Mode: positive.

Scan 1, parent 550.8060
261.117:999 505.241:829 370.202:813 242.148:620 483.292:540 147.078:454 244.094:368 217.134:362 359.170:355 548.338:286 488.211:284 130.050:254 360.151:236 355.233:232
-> By mass alone: 130.050 C5H8NO3+. Observed at 4.0 min.

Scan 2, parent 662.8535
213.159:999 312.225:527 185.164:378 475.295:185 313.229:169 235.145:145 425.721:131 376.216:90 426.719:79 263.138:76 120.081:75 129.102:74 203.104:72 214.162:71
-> By mass alone: 120.081 C8H10N+. Observed at 4.0 min.

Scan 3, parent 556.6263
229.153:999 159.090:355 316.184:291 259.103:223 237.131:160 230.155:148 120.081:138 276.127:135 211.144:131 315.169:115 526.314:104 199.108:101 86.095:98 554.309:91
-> By mass alone: 120.081 C8H10N+. Observed at 4.0 min.

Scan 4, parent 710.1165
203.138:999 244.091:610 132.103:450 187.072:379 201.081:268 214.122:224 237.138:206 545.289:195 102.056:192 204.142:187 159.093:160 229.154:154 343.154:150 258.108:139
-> By mass alone: 132.103 C6H14NO2+, 102.056 C4H8NO2+. Observed at 4.1 min.

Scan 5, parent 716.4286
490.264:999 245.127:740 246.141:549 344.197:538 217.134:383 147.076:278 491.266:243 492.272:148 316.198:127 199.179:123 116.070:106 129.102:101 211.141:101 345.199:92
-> Ion C36H58N7O8+, likely [M+H]+ of C36H57N7O8; structure open. Class: Polypeptides. Observed at 4.1 min.
Assigned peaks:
129.102: C6H13N2O+
211.141: C6H19N4O4+
217.134: C13H17N2O+
246.141: C19H18+•
316.198: C13H26N5O4+
344.197: C19H26N3O3+
490.264: C19H36N7O8+
492.272: C25H38N3O7+

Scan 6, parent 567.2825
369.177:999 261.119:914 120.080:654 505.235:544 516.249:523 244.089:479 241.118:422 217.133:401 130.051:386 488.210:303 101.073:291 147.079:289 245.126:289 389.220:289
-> By mass alone: 130.051 C5H8NO3+. Observed at 4.1 min.

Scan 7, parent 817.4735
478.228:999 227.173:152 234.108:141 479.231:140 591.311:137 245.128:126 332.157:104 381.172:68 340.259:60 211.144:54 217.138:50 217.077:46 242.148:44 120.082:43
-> Ion C40H65N8O10+, likely [M+H]+ of C40H64N8O10; structure open. Observed at 4.2 min.
Assigned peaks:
211.144: C11H19N2O2+
227.173: C8H19N8+
242.148: C6H20N5O5+
591.311: C23H43N8O10+

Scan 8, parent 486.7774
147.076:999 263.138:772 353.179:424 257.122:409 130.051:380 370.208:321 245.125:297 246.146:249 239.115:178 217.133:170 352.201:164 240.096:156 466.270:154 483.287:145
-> By mass alone: 147.076 C5H11N2O3+, 130.051 C5H8NO3+. Observed at 4.2 min.

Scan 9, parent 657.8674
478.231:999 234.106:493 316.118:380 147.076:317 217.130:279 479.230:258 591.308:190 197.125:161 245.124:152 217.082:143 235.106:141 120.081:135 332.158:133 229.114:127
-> By mass alone: 147.076 C5H11N2O3+, 120.081 C8H10N+. Observed at 4.2 min.

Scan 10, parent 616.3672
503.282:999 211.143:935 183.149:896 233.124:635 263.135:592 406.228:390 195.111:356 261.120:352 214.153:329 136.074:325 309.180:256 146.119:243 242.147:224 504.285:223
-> By mass alone: 146.119 C7H16NO2+. Observed at 4.2 min.

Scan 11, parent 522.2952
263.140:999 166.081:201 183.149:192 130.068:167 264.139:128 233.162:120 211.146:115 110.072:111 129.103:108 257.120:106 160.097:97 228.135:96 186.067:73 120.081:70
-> By mass alone: 129.103 C6H13N2O+, 120.081 C8H10N+. Observed at 4.2 min.

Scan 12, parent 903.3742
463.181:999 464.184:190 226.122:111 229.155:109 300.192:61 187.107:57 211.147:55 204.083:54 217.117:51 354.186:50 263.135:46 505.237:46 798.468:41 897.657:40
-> Tentatively Diferuloyl putrescine, COc1cc(C=CC(=O)NCCCCNC(=O)C=Cc2ccc(O)c(OC)c2)ccc1O or a related isomer (C24H28N2O6, [2M+Na]+). This ion alone may not settle the call. Observed at 4.3 min.
Assigned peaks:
187.107: C8H15N2O3+
217.117: C7H18N2NaO4+
229.155: C11H21N2O3+

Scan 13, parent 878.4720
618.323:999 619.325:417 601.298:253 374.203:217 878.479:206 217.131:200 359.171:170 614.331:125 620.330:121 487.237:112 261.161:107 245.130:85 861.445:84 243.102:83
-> Best ion formula, uncertain: C45H65N8O10+. What was isolated is the M+1 isotope of that ion. Observed at 4.3 min.

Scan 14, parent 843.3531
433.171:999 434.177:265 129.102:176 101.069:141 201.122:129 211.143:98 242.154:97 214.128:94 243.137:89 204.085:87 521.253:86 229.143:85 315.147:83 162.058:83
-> [2M+Na]+ of C23H26N2O5; best candidate, uncertain: COc1cc(C=CC(=O)NCCCCNC(=O)C=Cc2ccc(O)cc2)ccc1O. This ion alone may not settle the call. Observed at 4.3 min.
Assigned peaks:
129.102: C6H13N2O+
201.122: C7H18N2NaO3+
204.085: C6H15NNaO5+
211.143: C9H20N2NaO2+
242.154: C16H20NO+

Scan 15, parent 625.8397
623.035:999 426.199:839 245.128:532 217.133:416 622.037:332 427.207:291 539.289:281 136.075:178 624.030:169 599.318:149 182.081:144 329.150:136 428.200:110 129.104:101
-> By mass alone: 129.104 C6H13N2O+. Observed at 4.3 min.

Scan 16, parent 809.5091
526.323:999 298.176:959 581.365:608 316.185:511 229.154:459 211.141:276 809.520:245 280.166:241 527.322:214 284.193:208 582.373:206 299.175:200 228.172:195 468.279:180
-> Best ion formula, uncertain: C39H69N8O10+. Observed at 4.4 min.
Assigned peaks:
280.166: C14H22N3O3+
284.193: C9H26N5O5+
316.185: C9H26N5O7+
809.520: C39H69N8O10+ (precursor)

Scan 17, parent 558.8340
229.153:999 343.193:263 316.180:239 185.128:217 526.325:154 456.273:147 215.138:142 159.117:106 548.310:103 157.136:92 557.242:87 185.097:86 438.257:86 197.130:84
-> By mass alone: 159.117 C12H15+. Observed at 4.5 min.

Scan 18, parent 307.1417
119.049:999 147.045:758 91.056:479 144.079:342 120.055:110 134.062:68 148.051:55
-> Ion C19H19N2O2+, likely [M+H]+ of C19H18N2O2; structure open. A better scan would help confirm this. Observed at 5.0 min.
Assigned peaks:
119.049: C8H7O+
147.045: C9H7O2+
Candidates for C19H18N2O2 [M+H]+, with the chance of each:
O=C(C=Cc1ccc(O)cc1)NCCc1c[nH]c2ccccc12, p=25%
O=C(C=Cc1cccc(O)c1)NCCc1c[nH]c2ccccc12, p=6%
something else, p=69%

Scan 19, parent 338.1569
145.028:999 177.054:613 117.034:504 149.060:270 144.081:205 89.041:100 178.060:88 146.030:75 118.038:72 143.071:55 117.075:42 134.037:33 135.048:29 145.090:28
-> By mass alone: 144.081 C10H10N+, 143.071 C7H11O3+. Observed at 5.0 min.

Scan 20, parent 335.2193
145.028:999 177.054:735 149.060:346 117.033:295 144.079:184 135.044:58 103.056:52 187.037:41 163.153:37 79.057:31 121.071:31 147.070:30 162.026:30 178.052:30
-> Tentatively decyl (E)-3-(4-hydroxy-3-methoxyphenyl)prop-2-enoate, CCCCCCCCCCOC(=O)C=Cc1ccc(O)c(OC)c1 or a related isomer (C20H30O4, [M+H]+). Observed at 5.0 min.
Assigned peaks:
117.033: C8H5O+
135.044: C8H7O2+
145.028: C9H5O2+
149.060: C9H9O2+
177.054: C10H9O3+
Candidates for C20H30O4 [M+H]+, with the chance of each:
decyl (E)-3-(4-hydroxy-3-methoxyphenyl)prop-2-enoate, CCCCCCCCCCOC(=O)C=Cc1ccc(O)c(OC)c1, p=55%
decan-2-yl (E)-3-(4-hydroxy-3-methoxyphenyl)prop-2-enoate, CCCCCCCCC(C)OC(=O)C=Cc1ccc(O)c(OC)c1, p=6%
something else, p=39%

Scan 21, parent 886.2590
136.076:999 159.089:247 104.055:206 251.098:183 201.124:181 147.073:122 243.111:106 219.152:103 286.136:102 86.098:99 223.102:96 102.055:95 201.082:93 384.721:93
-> By mass alone: 102.055 C4H8NO2+, 86.098 C5H12N+. Observed at 5.2 min.

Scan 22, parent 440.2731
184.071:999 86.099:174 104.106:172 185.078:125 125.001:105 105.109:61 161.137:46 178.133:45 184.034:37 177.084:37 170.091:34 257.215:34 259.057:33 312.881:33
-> Best ion formula, uncertain: C20H43NO7P+. A better scan would help confirm this. Observed at 5.5 min.

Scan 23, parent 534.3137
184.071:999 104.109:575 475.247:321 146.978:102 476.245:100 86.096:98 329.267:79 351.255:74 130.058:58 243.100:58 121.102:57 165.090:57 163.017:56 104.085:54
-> Ion formula C26H49NO8P+; adduct and structure open. A better scan would help confirm this. Observed at 5.5 min.

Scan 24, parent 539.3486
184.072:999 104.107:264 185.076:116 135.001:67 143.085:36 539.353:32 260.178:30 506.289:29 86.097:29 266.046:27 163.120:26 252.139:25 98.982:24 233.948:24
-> Best ion formula, uncertain: C26H53NO8P+. What was isolated is the M+1 isotope of that ion. Observed at 5.5 min.

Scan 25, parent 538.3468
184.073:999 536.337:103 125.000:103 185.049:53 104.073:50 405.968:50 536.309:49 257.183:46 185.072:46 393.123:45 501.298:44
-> Likely the lipid LPC 18:1;O (C26H52NO8P, [M+H]+). Observed at 5.6 min.
Assigned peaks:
125.000: C2H6O4P+
184.073: C5H15NO4P+

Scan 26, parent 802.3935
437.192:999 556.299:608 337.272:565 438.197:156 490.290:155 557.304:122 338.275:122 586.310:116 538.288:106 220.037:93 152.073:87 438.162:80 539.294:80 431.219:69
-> No annotation. Observed at 6.0 min.

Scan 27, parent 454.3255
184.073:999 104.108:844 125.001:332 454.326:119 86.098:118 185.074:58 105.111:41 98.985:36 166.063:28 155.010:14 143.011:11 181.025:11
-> Ion formula C22H49NO6P+; adduct and structure open. Class: Glycerophospholipids. Observed at 6.1 min.
Assigned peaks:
104.108: C5H14NO+
125.001: C2H6O4P+
454.326: C22H49NO6P+ (precursor)

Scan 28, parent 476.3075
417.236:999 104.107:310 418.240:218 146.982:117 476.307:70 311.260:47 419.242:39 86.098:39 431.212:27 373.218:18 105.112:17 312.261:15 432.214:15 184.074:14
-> Ion formula C22H48NNaO6P+; adduct and structure open. A better scan would help confirm this. Observed at 6.1 min.

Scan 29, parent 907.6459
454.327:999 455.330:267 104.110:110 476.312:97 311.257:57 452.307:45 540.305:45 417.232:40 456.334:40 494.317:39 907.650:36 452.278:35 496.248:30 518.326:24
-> Best ion formula, uncertain: C44H97N2O12P2+. Observed at 6.1 min.
Assigned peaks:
540.305: C21H52NO10P2+
907.650: C44H97N2O12P2+ (precursor)

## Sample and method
Organism: Mus musculus
Acquired on: maXis 4G
Extract: methanol-water (7:3)
Material: stomach
Treatment: vehicle
Title: Bile acids gavage experiment
